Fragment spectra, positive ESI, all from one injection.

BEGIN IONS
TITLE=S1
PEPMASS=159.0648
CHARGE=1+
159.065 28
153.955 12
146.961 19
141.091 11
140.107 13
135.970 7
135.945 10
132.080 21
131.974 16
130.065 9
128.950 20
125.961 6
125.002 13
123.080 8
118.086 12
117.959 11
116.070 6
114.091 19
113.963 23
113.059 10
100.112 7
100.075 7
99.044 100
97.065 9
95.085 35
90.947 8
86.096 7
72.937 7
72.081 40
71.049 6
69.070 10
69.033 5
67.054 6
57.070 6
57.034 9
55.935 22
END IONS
Ion C7H11O4+, likely [M+H]+ of C7H10O4; structure open. Much of the strong signal is not assigned to this ion. Eluted at 0.9 min.

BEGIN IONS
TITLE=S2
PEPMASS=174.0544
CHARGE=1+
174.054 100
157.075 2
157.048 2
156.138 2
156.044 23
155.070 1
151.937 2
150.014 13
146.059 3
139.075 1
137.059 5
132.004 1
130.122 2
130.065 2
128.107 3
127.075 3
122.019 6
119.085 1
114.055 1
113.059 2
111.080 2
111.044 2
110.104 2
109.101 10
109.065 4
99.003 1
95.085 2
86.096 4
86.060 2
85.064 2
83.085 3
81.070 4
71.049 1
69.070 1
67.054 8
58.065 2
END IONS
The ion is C10H8NO2+. This scan alone may not settle the call. Eluted at 0.9 min.

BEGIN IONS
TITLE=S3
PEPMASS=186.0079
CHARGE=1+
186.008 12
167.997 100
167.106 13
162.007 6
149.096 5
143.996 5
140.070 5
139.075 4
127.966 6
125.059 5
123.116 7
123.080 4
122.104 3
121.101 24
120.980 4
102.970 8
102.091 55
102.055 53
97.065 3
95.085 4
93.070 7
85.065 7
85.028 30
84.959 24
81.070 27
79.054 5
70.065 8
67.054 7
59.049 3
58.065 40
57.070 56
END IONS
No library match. No confident formula. Precursor loses H2O to 167.997. Eluted at 0.9 min.

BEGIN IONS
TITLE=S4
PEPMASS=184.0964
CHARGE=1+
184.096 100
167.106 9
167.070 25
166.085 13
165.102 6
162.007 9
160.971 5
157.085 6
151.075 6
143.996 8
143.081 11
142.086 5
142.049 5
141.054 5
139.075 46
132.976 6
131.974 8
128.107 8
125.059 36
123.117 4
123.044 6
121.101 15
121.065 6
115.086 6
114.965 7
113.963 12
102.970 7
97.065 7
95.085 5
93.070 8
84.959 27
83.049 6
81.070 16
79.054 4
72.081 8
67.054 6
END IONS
Ion C9H14NO3+, likely [M+H]+ of C9H13NO3; structure open. Eluted at 0.9 min.
Chance of each structure for C9H13NO3 [M+H]+: 3-Aipta, CC(=O)C1=C(O)C(C(C)C)NC1=O (0.19); not listed (0.81)
Peaks: m/z 184.096 precursor; m/z 167.070 C9H11O3+; m/z 166.085 C9H12NO2+; m/z 157.085 C8H13O3+; m/z 142.086 C7H12NO2+; m/z 142.049 C6H8NO3+; m/z 141.054 C7H9O3+; m/z 139.075 C8H11O2+; m/z 128.107 C7H14NO+; m/z 125.059 C7H9O2+; m/z 123.044 C7H7O2+; m/z 121.065 C8H9O+; m/z 97.065 C6H9O+; m/z 95.085 C7H11+; m/z 93.070 C7H9+; m/z 83.049 C5H7O+; m/z 81.070 C6H9+; m/z 79.054 C6H7+; m/z 72.081 C4H10N+; m/z 67.054 C5H7+

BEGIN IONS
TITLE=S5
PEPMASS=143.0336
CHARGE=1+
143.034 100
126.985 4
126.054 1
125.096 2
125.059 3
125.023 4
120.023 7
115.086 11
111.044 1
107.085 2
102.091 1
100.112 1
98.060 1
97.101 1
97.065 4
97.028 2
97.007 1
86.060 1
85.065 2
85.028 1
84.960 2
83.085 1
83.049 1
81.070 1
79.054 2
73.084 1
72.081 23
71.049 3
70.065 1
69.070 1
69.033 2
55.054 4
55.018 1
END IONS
Ion C6H7O4+, likely [M+H]+ of C6H6O4; structure open. Eluted at 0.8 min.

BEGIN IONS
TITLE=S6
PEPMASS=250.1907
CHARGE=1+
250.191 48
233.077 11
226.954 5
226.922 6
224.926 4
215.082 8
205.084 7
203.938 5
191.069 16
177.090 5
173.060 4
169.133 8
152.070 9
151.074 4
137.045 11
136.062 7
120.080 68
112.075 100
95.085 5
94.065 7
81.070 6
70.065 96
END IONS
Ion C14H24N3O+, likely [M+H]+ of C14H23N3O; structure open. Eluted at 0.8 min.
Peaks: m/z 250.191 precursor; m/z 169.133 C9H17N2O+; m/z 120.080 C8H10N+; m/z 112.075 C6H10NO+; m/z 95.085 C7H11+; m/z 94.065 C6H8N+; m/z 81.070 C6H9+; m/z 70.065 C4H8N+

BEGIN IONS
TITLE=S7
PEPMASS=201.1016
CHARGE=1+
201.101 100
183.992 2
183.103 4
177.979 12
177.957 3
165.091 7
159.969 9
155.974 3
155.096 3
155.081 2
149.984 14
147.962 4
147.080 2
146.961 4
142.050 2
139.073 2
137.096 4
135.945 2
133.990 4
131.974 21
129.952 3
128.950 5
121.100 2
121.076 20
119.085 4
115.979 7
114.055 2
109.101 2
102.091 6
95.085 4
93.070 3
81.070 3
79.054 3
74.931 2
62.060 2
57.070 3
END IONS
The ion is C12H13N2O+. This scan alone may not settle the call. Eluted at 1.0 min.

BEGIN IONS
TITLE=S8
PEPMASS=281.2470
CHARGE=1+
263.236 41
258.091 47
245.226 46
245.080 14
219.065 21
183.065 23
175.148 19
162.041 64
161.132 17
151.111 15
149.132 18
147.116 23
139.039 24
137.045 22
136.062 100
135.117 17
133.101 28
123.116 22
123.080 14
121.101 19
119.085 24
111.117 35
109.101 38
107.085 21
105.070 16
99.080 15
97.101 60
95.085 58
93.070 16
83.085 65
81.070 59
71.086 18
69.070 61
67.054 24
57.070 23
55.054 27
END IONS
The ion is C18H33O2+. Eluted at 0.9 min.
Peaks: m/z 263.236 C18H31O+; m/z 245.226 C18H29+; m/z 151.111 C10H15O+; m/z 149.132 C11H17+; m/z 147.116 C11H15+; m/z 135.117 C10H15+; m/z 123.116 C9H15+; m/z 123.080 C8H11O+; m/z 119.085 C9H11+; m/z 111.117 C8H15+; m/z 109.101 C8H13+; m/z 107.085 C8H11+; m/z 105.070 C8H9+; m/z 99.080 C6H11O+; m/z 97.101 C7H13+; m/z 95.085 C7H11+; m/z 93.070 C7H9+; m/z 83.085 C6H11+; m/z 81.070 C6H9+; m/z 71.086 C5H11+; m/z 69.070 C5H9+; m/z 67.054 C5H7+; m/z 57.070 C4H9+; m/z 55.054 C4H7+

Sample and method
Organism or sample type: Alternaria
MS platform: Q Exactive
Study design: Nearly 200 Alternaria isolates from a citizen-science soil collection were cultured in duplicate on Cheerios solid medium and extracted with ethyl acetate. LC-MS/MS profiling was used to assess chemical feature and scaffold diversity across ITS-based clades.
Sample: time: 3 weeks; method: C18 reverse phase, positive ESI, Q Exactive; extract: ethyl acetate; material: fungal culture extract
Project: Chemical and Genetic Fungal Diversity
